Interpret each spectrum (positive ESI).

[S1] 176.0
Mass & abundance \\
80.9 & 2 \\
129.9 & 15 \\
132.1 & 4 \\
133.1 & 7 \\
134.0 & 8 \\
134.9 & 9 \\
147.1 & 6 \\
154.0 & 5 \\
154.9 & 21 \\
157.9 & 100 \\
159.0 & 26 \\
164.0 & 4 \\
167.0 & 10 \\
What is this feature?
Reads as inorganic or metal-containing ion. Observed at 204 s.

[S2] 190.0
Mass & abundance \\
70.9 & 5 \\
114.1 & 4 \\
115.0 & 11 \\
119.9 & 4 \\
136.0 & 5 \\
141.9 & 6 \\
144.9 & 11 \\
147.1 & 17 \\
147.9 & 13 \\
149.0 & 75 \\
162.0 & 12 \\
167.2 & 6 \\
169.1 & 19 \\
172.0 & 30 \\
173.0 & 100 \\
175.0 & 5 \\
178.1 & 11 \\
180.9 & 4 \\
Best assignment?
Reads as inorganic or metal-containing ion. Observed at 329 s.

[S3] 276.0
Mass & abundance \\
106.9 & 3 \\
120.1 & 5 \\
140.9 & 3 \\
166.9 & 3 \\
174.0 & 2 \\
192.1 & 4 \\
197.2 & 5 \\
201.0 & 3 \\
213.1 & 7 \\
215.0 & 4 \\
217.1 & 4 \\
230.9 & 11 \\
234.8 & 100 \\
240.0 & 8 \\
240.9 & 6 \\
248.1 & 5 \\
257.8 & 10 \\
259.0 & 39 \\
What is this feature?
Reads as inorganic or metal-containing ion. Observed at 458 s.

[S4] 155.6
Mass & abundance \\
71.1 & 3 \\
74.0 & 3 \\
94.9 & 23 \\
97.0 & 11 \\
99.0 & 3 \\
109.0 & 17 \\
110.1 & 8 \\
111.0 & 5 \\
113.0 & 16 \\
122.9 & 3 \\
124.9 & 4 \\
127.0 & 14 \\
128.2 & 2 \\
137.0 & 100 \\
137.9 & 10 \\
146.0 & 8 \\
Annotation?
Reads as inorganic or metal-containing ion. Observed at 483 s.

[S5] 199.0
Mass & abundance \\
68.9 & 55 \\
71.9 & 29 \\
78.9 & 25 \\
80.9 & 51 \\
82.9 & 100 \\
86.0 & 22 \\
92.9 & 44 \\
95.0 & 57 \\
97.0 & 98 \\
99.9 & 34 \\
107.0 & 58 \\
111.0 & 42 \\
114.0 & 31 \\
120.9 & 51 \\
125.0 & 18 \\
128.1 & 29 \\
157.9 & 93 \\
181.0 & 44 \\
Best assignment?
Reads as inorganic or metal-containing ion. Observed at 570 s.

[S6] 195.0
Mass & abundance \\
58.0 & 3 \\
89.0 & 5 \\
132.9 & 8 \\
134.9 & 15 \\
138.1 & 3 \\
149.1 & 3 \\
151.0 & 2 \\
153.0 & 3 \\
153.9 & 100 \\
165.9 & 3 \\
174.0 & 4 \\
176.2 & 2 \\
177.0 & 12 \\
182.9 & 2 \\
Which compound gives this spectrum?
Reads as inorganic or metal-containing ion. Observed at 614 s.

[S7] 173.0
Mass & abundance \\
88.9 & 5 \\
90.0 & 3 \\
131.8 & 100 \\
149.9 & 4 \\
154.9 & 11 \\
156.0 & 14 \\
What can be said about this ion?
Reads as inorganic or metal-containing ion. Observed at 637 s.

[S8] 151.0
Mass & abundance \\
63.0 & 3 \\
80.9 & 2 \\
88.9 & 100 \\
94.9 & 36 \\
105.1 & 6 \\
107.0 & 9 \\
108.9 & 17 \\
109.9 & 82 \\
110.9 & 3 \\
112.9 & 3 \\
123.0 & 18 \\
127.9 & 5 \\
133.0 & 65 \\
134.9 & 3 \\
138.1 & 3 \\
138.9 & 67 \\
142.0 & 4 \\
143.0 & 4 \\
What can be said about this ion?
Reads as inorganic or metal-containing ion. Observed at 671 s.

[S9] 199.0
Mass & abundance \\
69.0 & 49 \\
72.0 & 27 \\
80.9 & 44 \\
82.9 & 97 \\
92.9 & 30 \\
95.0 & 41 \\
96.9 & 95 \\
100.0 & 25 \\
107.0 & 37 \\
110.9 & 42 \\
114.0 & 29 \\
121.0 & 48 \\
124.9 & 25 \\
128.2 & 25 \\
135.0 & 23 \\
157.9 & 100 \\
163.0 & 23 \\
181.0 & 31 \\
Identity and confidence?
Reads as inorganic or metal-containing ion. Observed at 678 s.

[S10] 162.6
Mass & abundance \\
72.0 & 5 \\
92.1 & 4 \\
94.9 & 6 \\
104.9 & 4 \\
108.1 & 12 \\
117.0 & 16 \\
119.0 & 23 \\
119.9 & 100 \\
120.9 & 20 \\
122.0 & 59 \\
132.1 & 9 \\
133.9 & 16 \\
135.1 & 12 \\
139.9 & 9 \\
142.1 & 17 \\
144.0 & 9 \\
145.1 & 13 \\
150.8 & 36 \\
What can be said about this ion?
Reads as inorganic or metal-containing ion. Observed at 898 s.

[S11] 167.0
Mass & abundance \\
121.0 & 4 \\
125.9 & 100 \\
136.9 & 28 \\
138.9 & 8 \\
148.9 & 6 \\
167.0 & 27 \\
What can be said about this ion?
Reads as inorganic or metal-containing ion. Observed at 910 s.

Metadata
Source given for the study: sea water
MS platform: TSQ Vantage (Thermo Scientific)
Sample metadata: material: surface seawater; setting: coastal bay, surface water; method: reverse phase LC, TSQ Vantage SRM, ESI
Dataset: MetaboLights MTBLS293 - GNPS Metabolites from surface seawater collected in Narragansett Bay
